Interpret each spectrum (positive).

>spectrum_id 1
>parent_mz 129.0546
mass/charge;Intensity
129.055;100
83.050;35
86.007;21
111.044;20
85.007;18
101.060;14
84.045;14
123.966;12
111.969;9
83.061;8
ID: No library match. No confident formula. Precursor loses H2O to 111.044, CO to 101.060, CH2O2 to 83.050. Low-mass fragments fit 111.044 C6H7O2+, 101.060 C5H9O2+, 84.045 C4H6NO+, 83.061 C4H7N2+, 83.050 C5H7O+. Eluted at 946 s.

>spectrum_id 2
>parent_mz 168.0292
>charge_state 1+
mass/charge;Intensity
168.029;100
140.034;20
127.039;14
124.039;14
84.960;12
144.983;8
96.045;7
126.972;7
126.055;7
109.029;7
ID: Ion C7H6NO4+, likely [M+H]+ of C7H5NO4; structure open. Eluted at 936 s.

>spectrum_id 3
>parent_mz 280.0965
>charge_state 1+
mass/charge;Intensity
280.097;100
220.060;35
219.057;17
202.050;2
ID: Reads as calcium adduct ion (CaC11H18N3O3+). (p = 0.67). Eluted at 942 s.

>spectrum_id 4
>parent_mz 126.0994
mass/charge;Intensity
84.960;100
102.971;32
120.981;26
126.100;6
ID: Best ion formula, uncertain: C8H13O+. The selected precursor is its M+1 isotope peak. Eluted at 951 s.

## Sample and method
Species: Streptomyces clavuligerus
MS platform: Q Exactive
Study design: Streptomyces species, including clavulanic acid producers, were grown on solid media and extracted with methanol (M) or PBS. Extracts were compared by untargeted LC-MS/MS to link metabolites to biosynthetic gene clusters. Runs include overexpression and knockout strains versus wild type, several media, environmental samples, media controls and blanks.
Genotype: nocE overexpression
Extract: methanol
Project: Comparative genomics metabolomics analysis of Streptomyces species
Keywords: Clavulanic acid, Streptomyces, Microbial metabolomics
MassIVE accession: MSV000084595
